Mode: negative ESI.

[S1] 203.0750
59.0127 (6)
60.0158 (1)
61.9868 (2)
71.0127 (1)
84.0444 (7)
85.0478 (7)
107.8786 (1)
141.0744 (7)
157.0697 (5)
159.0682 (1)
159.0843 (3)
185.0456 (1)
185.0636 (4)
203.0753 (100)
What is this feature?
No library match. No confident formula. Precursor loses H2O to 185.0636, CO2 to 159.0843, CH2O2 to 157.0697. Retention time: 7.8 min.

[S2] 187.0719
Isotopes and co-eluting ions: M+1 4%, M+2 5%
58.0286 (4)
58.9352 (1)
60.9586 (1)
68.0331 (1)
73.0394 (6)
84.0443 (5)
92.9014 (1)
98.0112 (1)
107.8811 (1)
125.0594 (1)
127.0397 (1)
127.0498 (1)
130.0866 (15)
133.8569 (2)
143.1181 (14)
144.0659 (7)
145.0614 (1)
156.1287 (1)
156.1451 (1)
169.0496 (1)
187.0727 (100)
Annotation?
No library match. No confident formula. Precursor loses HNCO to 144.0659, C5H7NO3 to 58.0286. Retention time: 6.7 min.

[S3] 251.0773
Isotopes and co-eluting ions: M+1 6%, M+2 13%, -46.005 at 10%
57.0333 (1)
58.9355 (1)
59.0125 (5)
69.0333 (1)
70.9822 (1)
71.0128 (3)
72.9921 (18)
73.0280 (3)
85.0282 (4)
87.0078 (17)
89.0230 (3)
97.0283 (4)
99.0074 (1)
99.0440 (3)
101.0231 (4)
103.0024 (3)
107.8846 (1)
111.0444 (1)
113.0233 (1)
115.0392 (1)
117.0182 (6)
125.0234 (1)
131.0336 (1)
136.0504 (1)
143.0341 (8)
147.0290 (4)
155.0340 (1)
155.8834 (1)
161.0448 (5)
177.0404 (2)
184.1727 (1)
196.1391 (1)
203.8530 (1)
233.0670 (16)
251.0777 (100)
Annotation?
Ion formula C9H15O8-; adduct and structure open. Retention time: 8.5 min.

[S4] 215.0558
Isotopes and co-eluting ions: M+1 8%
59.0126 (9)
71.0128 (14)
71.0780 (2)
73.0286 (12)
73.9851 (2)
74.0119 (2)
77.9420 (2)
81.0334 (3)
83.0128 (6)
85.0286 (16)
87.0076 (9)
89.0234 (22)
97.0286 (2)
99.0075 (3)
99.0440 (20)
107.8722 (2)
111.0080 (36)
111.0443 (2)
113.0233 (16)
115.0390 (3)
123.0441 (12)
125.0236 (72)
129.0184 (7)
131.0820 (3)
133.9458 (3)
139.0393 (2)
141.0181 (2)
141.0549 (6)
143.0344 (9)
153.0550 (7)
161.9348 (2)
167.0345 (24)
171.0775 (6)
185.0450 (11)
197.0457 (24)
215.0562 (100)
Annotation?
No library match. No confident formula. Precursor loses H2O to 197.0457, CH2O to 185.0450. Retention time: 8.0 min.

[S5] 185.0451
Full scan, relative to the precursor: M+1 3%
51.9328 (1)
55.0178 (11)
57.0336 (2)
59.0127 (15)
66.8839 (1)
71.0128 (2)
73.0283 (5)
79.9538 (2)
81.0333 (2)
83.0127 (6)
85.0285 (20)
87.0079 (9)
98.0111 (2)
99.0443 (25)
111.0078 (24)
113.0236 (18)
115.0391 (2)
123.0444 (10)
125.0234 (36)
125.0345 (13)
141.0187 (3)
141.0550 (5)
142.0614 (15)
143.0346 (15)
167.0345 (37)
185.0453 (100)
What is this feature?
Tentative composition C8H9O5-. This spectrum alone may not be enough to confirm it. Retention time: 6.7 min.

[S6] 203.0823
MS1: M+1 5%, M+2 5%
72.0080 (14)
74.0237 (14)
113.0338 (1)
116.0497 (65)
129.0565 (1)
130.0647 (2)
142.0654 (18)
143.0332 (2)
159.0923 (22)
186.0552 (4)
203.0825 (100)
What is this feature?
Tentative composition C11H11N2O2-. This spectrum alone may not be enough to confirm it. Retention time: 8.2 min.

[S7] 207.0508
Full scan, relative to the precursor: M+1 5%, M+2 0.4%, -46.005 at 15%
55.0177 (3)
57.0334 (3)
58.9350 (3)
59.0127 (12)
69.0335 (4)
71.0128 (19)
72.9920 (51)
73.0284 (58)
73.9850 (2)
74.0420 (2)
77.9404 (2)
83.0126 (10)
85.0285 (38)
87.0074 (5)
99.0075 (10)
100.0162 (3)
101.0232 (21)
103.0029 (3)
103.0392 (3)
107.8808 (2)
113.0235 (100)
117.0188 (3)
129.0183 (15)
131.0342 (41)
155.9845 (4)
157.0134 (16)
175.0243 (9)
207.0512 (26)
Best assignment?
Tentative composition C7H11O7-. This spectrum alone may not be enough to confirm it. Retention time: 8.4 min.

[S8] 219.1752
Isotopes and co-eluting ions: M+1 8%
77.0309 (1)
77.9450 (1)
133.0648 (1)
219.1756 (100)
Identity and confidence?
Ion formula C15H23O-; adduct and structure open. This scan alone may not settle the call. Retention time: 7.3 min.

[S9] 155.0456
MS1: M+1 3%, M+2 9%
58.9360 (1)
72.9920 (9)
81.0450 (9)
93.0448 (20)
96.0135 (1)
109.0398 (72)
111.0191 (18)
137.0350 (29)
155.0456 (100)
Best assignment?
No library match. No confident formula. Precursor loses H2O to 137.0350, CH2O2 to 109.0398, C2H2O3 to 81.0450. Retention time: 8.4 min.

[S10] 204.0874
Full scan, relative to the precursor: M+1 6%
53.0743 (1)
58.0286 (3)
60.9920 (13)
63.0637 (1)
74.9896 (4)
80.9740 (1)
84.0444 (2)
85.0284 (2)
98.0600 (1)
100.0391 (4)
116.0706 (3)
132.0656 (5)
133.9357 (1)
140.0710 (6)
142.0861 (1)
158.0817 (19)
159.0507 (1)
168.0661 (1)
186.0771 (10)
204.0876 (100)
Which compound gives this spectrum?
Ion formula C8H14NO5-; adduct and structure open. This scan alone may not settle the call. Confidence 0.93. Retention time: 7.5 min.
Peaks: m/z 140.0710 C7H10NO2- (CH2O2 + H2O lost) | m/z 158.0817 C7H12NO3- (CH2O2 lost) | m/z 168.0661 C8H10NO3- (2 H2O lost) | m/z 186.0771 C8H12NO4- (H2O lost) | m/z 204.0876 precursor

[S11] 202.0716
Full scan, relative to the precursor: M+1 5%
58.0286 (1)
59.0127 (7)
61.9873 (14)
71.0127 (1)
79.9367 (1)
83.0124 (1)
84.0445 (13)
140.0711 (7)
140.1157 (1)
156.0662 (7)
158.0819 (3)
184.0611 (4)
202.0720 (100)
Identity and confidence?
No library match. No confident formula. Precursor loses H2O to 184.0611, CO2 to 158.0819, CH2O2 to 156.0662. Retention time: 7.7 min.

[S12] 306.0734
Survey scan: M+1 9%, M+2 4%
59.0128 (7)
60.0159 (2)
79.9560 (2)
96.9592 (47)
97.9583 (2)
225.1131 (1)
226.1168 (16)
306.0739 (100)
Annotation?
Ion formula C12H17O7S-; adduct and structure open. The selected precursor is its M+1 isotope peak. Retention time: 8.0 min.

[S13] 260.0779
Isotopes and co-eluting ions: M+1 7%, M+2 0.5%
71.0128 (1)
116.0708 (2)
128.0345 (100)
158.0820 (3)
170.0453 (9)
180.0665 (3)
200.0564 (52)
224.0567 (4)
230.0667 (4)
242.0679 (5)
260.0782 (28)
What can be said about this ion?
Ion formula C10H14NO7-; adduct and structure open. Retention time: 8.4 min.

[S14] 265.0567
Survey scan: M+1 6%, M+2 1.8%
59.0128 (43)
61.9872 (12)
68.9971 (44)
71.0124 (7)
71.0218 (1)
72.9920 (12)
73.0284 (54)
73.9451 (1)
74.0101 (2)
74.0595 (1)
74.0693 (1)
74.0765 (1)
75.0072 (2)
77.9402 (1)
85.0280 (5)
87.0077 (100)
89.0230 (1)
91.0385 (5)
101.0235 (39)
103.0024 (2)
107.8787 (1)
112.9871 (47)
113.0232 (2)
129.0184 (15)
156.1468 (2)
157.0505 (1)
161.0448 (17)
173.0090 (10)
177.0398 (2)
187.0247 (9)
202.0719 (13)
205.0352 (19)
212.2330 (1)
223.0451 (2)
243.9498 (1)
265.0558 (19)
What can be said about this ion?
Ion formula C9H13O9-; adduct and structure open. Retention time: 8.1 min.

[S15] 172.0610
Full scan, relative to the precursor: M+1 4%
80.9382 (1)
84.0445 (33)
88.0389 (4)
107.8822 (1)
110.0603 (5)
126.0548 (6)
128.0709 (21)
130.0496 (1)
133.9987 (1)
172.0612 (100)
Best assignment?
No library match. No confident formula. Precursor loses CO2 to 128.0709, CH2O2 to 126.0548. Retention time: 7.0 min.

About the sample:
Sample origin: Homo sapiens
MS platform: Thermo Q Exactive HF hybrid Orbitrap
Study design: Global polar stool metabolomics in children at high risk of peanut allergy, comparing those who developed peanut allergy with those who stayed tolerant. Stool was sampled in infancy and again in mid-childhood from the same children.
Clinical group: peanut allergic
Material: feces
Sample metadata: allergic infant: Allergic 8 yrs; chromatography: HILIC; SeQuant ZIC-pHILIC (150 x 2.1 mm,5um)
Dataset: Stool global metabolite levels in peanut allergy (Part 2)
